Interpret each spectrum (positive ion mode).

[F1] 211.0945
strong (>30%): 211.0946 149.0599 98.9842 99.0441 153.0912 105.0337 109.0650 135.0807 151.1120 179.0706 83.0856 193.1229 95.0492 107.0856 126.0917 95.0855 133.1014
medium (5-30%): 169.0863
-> C9H16NaO4+; most likely C9H16O4 as [M+Na]+. No structure assigned. A better scan would help confirm this. RT = 3.1 min.
Structure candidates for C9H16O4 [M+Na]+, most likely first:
Azelaic acid, O=C(O)CCCCCCCC(=O)O 9%
4,6-dihydroxy-3,5,7-trimethyloxepan-2-one, CC1OC(=O)C(C)C(O)C(C)C1O 3%
none of these 88%
Annotated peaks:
m/z 211.0946 C9H16NaO4+ precursor
m/z 169.0863 C9H13O3+
m/z 153.0912 C9H13O2+
m/z 135.0807 C9H11O+
m/z 109.0650 C7H9O+
m/z 107.0856 C8H11+
m/z 105.0337 C7H5O+
m/z 99.0441 C5H7O2+
m/z 95.0855 C7H11+
m/z 95.0492 C6H7O+
m/z 83.0856 C6H11+

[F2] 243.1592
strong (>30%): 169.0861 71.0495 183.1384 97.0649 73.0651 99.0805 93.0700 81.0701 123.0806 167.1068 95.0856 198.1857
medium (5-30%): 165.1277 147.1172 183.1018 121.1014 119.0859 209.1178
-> C13H23O4+; most likely C13H22O4 as [M+H]+. No structure assigned. RT = 3.1 min.
Annotated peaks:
m/z 209.1178 C12H17O3+
m/z 183.1384 C11H19O2+
m/z 183.1018 C10H15O3+
m/z 169.0861 C9H13O3+
m/z 167.1068 C10H15O2+
m/z 165.1277 C11H17O+
m/z 147.1172 C11H15+
m/z 123.0806 C8H11O+
m/z 121.1014 C9H13+
m/z 119.0859 C9H11+
m/z 99.0805 C6H11O+
m/z 97.0649 C6H9O+
m/z 95.0856 C7H11+
m/z 93.0700 C7H9+
m/z 81.0701 C6H9+
m/z 73.0651 C4H9O+
m/z 71.0495 C4H7O+

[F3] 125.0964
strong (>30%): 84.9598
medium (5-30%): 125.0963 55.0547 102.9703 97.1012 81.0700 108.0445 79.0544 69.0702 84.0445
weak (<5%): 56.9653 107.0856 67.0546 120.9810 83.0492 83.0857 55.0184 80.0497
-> Ion formula probably C8H13O+. Possibly formed in the source. Some main peaks are unassigned, so the spectrum may be mixed. RT = 3.1 min

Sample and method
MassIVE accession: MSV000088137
